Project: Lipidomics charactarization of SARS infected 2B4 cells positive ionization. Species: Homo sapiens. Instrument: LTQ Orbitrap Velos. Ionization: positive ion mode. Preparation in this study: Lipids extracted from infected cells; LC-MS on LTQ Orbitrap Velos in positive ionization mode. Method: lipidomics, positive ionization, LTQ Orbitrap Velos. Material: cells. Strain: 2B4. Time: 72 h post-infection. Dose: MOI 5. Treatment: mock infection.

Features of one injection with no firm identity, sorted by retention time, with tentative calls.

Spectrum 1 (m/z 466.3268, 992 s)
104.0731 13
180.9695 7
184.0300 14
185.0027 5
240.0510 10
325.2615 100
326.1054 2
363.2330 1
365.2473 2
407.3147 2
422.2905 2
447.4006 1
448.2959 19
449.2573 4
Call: Composition C23H49NO6P+; not identified further. This scan alone may not settle the call.

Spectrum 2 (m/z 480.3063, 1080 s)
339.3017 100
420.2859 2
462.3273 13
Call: Composition C23H47NO7P+; not identified further. This scan alone may not settle the call.

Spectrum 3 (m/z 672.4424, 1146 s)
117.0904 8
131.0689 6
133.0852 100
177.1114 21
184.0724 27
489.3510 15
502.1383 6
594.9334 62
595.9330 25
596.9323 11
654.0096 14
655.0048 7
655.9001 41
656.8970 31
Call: Low-mass fragments fit 133.0852 C6H13O3+, 117.0904 C6H13O2+. Possible markers: 133.0852 (polyethylene glycol unit). No confident formula. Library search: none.

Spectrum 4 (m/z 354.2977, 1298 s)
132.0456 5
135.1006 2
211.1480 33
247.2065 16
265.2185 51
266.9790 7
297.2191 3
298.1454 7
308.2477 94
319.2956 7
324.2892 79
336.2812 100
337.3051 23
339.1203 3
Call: Best ion formula, uncertain: C21H40NO3+. This scan alone may not settle the call. Much of the strong signal is not assigned to this ion.

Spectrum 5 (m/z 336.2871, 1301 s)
95.0851 2 C7H11+
109.1006 1
121.1006 2 C9H13+
126.0542 1
135.1161 2 C10H15+
154.0854 2 C8H12NO2+
247.2405 2 C18H31+
264.2673 32 C18H34N+
290.2464 6 C19H32NO+
292.2985 20 C20H38N+
301.2875 1
308.2567 43 C19H34NO2+
319.2984 2
336.2879 100 C21H38NO2+ precursor
Call: Likely formula C21H37NO2 ([M+H]+, ion C21H38NO2+).
Possible structures for C21H37NO2 [M+H]+ (probability): ethyl 5-tetradecyl-1H-pyrrole-3-carboxylate, CCCCCCCCCCCCCCc1cc(C(=O)OCC)c[nH]1: 0.28 | ethyl 3-methyl-4-tridecyl-1H-pyrrole-2-carboxylate, CCCCCCCCCCCCCc1c[nH]c(C(=O)OCC)c1C: 0.08 | ethyl 5-tetradecyl-1H-pyrrole-2-carboxylate, CCCCCCCCCCCCCCc1ccc(C(=O)OCC)[nH]1: 0.03 | something else: 0.61

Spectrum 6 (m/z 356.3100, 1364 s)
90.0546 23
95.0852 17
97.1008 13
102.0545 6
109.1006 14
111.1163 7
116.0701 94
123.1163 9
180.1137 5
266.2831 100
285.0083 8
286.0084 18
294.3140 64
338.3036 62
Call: Low-mass fragments fit 123.1163 C9H15+, 116.0701 C5H10NO2+, 111.1163 C8H15+, 109.1006 C8H13+, 102.0545 C4H8NO2+, 97.1008 C7H13+, 95.0852 C7H11+, 90.0546 C3H8NO2+. No confident formula. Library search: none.

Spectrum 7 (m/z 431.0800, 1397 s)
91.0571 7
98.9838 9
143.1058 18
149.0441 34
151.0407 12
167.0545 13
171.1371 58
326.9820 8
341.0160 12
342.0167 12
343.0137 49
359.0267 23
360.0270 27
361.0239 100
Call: Low-mass fragments fit 171.1371 C10H19O2+, 143.1058 C8H15O2+. No confident formula. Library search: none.

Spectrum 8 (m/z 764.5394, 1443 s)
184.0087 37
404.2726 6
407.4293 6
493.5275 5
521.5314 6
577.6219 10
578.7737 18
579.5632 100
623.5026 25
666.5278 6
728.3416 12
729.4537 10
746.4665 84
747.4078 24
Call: Best ion formula, uncertain: C40H79NO10P+.

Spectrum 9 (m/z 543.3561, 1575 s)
225.0665 11 C11H14O3P+
281.1288 30 C15H22O3P+
291.1135 1
347.1754 9 C20H28O3P+
375.1700 8 C21H28O4P+
403.2379 2
431.2325 100 C25H36O4P+
487.2949 98 C29H44O4P+
543.3573 28 C33H52O4P+ precursor
Call: Likely formula C33H51O4P ([M+H]+, ion C33H52O4P+).

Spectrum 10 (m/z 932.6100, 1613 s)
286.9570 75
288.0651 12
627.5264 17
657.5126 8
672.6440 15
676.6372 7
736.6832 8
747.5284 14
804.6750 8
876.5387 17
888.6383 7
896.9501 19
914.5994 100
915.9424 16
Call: Best ion formula, uncertain: C49H89NO13P+. The selected precursor is its M+2 isotope peak.

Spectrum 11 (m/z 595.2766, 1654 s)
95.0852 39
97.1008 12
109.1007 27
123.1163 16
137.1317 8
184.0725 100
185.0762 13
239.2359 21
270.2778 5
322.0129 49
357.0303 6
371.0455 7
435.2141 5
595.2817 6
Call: Low-mass fragments fit 137.1317 C10H17+, 123.1163 C9H15+, 109.1007 C8H13+, 97.1008 C7H13+, 95.0852 C7H11+. Ranked ion formulas (unconfirmed): C36H39N2O6+ (score 0.19, explains 93%). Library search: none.

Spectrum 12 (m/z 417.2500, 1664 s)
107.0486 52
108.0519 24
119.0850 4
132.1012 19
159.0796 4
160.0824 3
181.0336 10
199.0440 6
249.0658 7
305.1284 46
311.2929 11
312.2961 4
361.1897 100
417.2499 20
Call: Low-mass fragments fit 132.1012 C6H14NO2+, 107.0486 C7H7O+. No confident formula. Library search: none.

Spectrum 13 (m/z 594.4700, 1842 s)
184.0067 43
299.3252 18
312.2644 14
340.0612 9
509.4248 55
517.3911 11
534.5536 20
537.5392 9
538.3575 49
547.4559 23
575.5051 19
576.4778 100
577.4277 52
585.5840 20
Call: Best ion formula, uncertain: C35H64NO6+. This scan alone may not settle the call.

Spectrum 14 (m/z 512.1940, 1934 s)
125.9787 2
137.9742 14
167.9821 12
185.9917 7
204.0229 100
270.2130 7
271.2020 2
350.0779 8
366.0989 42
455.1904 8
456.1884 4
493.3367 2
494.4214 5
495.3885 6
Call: Composition C20H34NO14+; not identified further. This scan alone may not settle the call. Much of the strong signal is not assigned to this ion.

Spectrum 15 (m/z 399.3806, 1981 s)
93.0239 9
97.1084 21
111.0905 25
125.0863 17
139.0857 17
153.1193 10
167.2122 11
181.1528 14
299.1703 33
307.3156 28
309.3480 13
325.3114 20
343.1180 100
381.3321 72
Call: Low-mass fragments fit 139.0857 C7H11N2O+, 111.0905 C6H11N2+. No confident formula. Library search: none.

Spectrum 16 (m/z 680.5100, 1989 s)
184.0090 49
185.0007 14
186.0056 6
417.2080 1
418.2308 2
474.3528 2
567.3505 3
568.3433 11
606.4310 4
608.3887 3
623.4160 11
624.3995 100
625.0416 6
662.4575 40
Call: Best ion formula, uncertain: C36H73NO8P+. The selected precursor is its M+2 isotope peak.

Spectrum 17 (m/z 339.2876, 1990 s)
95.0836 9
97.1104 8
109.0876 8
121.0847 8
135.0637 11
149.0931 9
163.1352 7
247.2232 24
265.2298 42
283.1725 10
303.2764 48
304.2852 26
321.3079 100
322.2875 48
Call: Composition C21H39O3+; not identified further. This scan alone may not settle the call. Much of the strong signal is not assigned to this ion.

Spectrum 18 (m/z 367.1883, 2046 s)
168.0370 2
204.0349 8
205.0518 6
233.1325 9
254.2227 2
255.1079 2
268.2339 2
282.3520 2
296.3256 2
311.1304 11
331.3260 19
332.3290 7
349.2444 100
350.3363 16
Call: Composition C23H27O4+; not identified further. This scan alone may not settle the call. Much of the strong signal is not assigned to this ion.

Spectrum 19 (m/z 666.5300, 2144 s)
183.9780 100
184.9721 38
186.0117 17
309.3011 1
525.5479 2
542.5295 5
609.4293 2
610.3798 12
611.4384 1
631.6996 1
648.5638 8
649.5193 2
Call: Reads as inorganic or metal-containing ion.

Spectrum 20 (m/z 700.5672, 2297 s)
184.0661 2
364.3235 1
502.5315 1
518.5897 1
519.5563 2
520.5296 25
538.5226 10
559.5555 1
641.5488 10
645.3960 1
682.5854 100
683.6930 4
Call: Best ion formula, uncertain: C40H78NO8+. Much of the strong signal is not assigned to this ion.

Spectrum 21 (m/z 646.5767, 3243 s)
95.0852 21 C7H11+
189.1626 20 C14H21+
203.1782 27 C15H23+
250.2516 24 C17H32N+
262.2517 100 C18H32N+
264.2672 80 C18H34N+
269.2245 29 C20H29+
270.2282 27
280.2619 21 C18H34NO+
287.2356 58 C20H31O+
288.2390 43
341.3034 31 C21H41O3+
342.3067 34
628.6000 22
Call: Best ion formula, uncertain: C41H76NO4+.

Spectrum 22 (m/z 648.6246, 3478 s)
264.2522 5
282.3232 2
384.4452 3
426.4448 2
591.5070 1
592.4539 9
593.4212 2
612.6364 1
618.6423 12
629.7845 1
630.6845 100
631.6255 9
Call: Best ion formula, uncertain: C42H82NO3+. Much of the strong signal is not assigned to this ion.

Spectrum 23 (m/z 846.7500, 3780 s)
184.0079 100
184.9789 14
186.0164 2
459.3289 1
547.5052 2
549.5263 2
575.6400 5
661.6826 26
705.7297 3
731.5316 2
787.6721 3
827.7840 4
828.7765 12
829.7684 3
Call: Best ion formula, uncertain: C53H100NO6+. Much of the strong signal is not assigned to this ion.

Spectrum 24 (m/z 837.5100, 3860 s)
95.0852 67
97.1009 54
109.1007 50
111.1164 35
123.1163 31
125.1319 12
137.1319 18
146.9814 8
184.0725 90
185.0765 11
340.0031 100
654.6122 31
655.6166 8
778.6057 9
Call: Low-mass fragments fit 137.1319 C10H17+, 125.1319 C9H17+, 123.1163 C9H15+, 111.1164 C8H15+, 109.1007 C8H13+, 97.1009 C7H13+, 95.0852 C7H11+. No confident formula. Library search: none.

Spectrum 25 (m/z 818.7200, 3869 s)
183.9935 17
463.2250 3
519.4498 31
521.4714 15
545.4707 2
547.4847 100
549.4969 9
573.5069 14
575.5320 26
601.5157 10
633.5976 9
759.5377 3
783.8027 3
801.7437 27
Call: Best ion formula, uncertain: C51H96NO6+.

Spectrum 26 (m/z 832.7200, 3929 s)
184.0121 44
533.4808 40
535.5043 19
547.5086 30
549.4892 7
559.4954 28 C32H68N2O3P+
561.4853 61
573.5272 7
575.5183 25
577.5517 100 C38H73O3+
587.5374 18
589.5467 7
773.5643 5
815.7591 31
Call: Best ion formula, uncertain: C47H99N3O6P+. This ion alone may not settle the call.

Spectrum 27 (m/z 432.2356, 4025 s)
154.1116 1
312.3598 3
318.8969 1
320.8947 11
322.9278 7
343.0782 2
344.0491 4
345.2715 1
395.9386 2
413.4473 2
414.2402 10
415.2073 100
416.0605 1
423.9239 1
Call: No confident formula. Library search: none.

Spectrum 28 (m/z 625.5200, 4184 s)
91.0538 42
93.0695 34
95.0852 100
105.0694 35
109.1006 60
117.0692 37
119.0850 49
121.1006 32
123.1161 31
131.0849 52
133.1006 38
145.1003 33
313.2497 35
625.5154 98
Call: Low-mass fragments fit 145.1003 C11H13+, 133.1006 C10H13+, 131.0849 C10H11+, 123.1161 C9H15+, 121.1006 C9H13+, 119.0850 C9H11+, 117.0692 C9H9+, 109.1006 C8H13+, 105.0694 C8H9+, 95.0852 C7H11+, 93.0695 C7H9+, 91.0538 C7H7+. Possible markers: 91.0538 (benzyl or tropylium). No confident formula. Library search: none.

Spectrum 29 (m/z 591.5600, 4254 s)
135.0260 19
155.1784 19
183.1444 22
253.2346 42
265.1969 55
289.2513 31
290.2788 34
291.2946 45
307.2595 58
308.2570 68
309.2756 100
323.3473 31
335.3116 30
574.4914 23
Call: Low-mass fragments fit 155.1784 C11H23+. No confident formula. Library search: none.

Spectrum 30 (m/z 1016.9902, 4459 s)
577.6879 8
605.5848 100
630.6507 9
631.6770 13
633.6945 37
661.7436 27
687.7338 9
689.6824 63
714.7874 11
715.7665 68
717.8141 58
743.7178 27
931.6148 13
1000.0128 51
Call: Best ion formula, uncertain: C66H130NO5+.
